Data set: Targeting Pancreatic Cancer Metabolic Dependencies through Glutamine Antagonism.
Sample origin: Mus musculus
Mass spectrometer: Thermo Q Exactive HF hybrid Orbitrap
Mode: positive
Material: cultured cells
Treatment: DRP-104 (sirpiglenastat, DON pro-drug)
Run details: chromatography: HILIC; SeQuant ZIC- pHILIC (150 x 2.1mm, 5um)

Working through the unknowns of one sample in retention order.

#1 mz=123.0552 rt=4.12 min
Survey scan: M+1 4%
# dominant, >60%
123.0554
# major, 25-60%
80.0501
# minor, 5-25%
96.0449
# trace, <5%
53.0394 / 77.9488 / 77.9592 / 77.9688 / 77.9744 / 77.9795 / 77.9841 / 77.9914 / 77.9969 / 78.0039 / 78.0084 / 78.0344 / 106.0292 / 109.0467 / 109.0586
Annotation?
Likely Nicotinamide, NC(=O)c1cccnc1 (C6H6N2O, [M+H]+). Class: Pyridines and derivatives. This scan alone may not settle the call. (p = 0.85).
Assigned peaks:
  53.0394 C4H5+ (loss of C2H2N2O)
  77.9969 C4NO+ (loss of C2H7N)
  78.0344 C5H4N+ (loss of CH3NO)
  80.0501 C5H6N+ (loss of HNCO)
  96.0449 C5H6NO+ (loss of HCN)
  123.0554 precursor
Ranked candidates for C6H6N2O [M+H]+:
  Nicotinamide, NC(=O)c1cccnc1 (85%)
  not listed (15%)

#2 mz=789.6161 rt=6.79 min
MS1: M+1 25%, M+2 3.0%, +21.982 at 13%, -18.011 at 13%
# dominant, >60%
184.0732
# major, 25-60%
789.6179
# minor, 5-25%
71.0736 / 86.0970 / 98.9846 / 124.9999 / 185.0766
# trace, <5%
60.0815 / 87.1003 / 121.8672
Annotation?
Likely the lipid PC 36:1 (C44H86NO8P, [M+H]+). What was isolated is the M+1 isotope of that ion. (p = 0.88)

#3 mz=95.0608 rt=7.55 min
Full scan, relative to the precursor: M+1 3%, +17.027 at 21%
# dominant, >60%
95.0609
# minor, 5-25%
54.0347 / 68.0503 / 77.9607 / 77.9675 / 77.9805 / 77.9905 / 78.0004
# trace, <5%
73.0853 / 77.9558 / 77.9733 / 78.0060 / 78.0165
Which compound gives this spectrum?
Ion formula C5H7N2+; adduct and structure open.

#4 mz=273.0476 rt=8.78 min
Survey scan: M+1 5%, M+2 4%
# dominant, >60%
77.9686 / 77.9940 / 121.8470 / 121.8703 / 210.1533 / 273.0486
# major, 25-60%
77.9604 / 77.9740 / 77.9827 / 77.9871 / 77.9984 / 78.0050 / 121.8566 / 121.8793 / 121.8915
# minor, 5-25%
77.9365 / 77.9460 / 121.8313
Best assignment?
Reads as inorganic or metal-containing ion. (p = 0.65)

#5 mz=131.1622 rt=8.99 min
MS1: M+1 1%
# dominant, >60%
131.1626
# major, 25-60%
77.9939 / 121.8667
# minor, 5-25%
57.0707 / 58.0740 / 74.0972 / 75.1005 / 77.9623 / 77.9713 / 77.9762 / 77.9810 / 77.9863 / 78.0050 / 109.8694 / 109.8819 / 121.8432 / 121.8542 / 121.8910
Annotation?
Losses from the precursor: C4H8 to 75.1005. No confident formula. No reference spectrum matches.

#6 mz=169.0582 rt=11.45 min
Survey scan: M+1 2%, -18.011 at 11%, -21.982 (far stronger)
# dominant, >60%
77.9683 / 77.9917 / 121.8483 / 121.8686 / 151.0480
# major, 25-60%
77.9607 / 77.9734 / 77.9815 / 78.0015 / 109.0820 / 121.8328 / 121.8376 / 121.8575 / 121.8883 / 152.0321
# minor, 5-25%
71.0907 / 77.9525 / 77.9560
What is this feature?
Ion formula C5H10N2NaO3+; adduct and structure open. Another ion of the same compound would help confirm this. Much of the strong signal is not assigned to this ion.

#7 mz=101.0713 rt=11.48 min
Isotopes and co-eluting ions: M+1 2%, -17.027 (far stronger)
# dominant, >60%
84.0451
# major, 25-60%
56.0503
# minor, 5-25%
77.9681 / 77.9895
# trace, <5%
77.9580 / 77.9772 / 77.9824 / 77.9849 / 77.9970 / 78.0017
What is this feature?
Losses from the precursor: NH3 to 84.0451, CH3NO to 56.0503. No confident formula. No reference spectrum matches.

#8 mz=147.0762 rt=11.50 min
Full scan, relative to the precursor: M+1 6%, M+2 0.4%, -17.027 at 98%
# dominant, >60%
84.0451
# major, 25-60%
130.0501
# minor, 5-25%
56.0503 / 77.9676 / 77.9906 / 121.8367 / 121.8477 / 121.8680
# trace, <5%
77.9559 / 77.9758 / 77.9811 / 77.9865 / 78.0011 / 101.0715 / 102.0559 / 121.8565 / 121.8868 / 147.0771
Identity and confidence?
[M+H]+ of C5H10N2O3; best candidate, uncertain: Glutamine, NC(=O)CCC(N)C(=O)O. This scan alone may not settle the call. (p = 0.69).
Assigned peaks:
  56.0503 C3H6N+ (loss of C2H5NO3)
  84.0451 C4H6NO+ (loss of CH5NO2)
  101.0715 C4H9N2O+ (loss of CH2O2)
  130.0501 C5H8NO3+ (loss of NH3)
  147.0771 precursor
Ranked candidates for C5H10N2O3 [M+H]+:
  Glutamine, NC(=O)CCC(N)C(=O)O (69%)
  [(1R)-1,4-diamino-4-oxobutyl] formate, NC(=O)CCC(N)OC=O (3%)
  4-amino-4-formamidobutanoic acid, NC(CCC(=O)O)NC=O (3%)
  not listed (25%)

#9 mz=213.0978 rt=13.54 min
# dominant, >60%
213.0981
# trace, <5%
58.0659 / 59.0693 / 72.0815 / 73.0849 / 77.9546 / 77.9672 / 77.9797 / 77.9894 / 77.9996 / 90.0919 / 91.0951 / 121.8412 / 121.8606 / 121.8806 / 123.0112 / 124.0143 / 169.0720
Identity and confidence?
No confident formula. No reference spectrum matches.

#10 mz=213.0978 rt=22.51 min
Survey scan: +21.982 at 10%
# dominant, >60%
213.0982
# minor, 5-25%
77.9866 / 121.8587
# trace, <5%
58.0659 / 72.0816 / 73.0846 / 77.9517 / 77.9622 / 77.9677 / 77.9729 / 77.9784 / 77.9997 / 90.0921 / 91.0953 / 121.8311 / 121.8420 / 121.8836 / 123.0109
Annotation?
No confident formula. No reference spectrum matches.

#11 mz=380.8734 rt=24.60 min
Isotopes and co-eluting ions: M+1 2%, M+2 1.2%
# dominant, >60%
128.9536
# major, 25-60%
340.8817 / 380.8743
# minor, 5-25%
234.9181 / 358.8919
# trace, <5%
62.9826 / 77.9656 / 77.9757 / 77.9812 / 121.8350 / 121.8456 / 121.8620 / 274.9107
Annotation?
Reads as inorganic or metal-containing ion. (p = 0.80)

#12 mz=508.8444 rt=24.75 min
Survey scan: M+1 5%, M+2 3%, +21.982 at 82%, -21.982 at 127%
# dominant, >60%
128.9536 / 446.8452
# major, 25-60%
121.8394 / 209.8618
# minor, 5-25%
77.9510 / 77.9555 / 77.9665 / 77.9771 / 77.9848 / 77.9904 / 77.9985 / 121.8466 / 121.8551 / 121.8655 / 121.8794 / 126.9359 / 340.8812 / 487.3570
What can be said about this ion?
Reads as inorganic or metal-containing ion. (p = 0.65)
